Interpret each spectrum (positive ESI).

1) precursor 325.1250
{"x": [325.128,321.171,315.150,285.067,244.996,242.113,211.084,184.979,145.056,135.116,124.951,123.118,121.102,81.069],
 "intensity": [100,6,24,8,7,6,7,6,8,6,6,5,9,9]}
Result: No confident match or formula. It comes off at 214 s.

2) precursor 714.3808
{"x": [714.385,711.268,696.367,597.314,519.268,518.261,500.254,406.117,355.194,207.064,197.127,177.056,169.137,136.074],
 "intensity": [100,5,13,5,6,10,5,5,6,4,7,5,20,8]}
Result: Losses from the precursor: H2O to 696.367. It comes off at 215 s.

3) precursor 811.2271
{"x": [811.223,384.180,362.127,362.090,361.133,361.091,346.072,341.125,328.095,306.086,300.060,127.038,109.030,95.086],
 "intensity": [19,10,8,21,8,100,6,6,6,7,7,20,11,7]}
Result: Ion formula probably C36H43O21+. It comes off at 231 s.
Assigned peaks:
- 95.086 = C7H11+
- 127.038 = C6H7O3+
- 361.091 = C18H17O8+
- 361.133 = C12H25O12+
- 811.223 = C36H43O21+ precursor

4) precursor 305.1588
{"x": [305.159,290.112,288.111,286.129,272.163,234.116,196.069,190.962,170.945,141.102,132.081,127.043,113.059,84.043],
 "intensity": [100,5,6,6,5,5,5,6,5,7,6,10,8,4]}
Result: Ion formula probably C12H26NaO7+. Another ion of the same compound would help confirm this. It comes off at 86 s.

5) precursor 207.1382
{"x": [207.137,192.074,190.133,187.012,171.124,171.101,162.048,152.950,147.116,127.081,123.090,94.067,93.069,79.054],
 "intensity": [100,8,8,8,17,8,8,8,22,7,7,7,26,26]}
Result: Ion formula C13H19O2+; adduct and structure open. It comes off at 303 s.

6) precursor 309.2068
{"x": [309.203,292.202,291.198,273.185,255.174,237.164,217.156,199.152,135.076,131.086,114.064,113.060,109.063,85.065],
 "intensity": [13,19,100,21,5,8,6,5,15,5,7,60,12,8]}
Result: Ion formula probably C18H29O4+. It comes off at 326 s.

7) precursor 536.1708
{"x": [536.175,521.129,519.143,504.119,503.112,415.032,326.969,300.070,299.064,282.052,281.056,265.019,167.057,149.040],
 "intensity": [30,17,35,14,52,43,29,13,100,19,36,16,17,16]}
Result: Losses from the precursor: NH3 to 519.143. It comes off at 812 s.

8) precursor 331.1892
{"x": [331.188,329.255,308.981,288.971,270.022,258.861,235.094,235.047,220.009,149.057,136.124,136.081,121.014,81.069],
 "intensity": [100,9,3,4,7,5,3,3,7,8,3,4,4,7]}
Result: Ion formula C18H28NaO4+; adduct and structure open. Another ion of the same compound would help confirm this. It comes off at 326 s.

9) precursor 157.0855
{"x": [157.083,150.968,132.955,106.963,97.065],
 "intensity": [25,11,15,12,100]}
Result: Ion C8H13O3+, likely [M+H]+ of C8H12O3; structure open. It comes off at 183 s.
Assigned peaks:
- 97.065 = C6H9O+ loss of C2H4O2

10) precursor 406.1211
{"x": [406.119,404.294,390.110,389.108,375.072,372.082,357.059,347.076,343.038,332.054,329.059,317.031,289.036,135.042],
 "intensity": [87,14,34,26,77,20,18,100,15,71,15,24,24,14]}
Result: Ion formula probably C20H21O9+. What was isolated is the M+1 isotope of that ion. It comes off at 359 s.

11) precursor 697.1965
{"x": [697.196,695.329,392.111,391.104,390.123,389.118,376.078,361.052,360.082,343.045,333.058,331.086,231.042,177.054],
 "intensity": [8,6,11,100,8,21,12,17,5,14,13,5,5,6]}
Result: Ion formula probably C31H37O18+. It comes off at 227 s.
Candidates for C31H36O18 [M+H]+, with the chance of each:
- 0.20 COc1cc(-c2oc3c(OC)c(O)c(OC)c(OC)c3c(=O)c2OC2OC(COC(=O)CC(C)(O)CC(=O)O)C(O)C(O)C2O)ccc1O
- 0.80 not listed
Assigned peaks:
- 177.054 = C10H9O3+
- 331.086 = C10H19O12+
- 333.058 = C16H13O8+
- 343.045 = C17H11O8+
- 361.052 = C17H13O9+
- 697.196 = C31H37O18+ precursor

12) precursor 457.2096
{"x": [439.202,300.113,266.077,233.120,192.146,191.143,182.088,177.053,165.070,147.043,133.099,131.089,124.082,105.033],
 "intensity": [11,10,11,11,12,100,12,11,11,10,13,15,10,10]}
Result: Not annotated. It comes off at 199 s.

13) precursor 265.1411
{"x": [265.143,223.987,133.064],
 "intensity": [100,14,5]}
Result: Ion formula probably C15H21O4+. Possibly formed in the source. It comes off at 255 s.

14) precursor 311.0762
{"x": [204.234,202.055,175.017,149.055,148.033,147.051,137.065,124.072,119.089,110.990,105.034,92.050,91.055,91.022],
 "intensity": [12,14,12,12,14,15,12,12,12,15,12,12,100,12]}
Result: Unassigned. It comes off at 83 s.

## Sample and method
Organism or sample type: Citrus sinensis
MS platform: maXis 4G
Material: leaf
Strain: Valencia orange
Extract: ethanol
Data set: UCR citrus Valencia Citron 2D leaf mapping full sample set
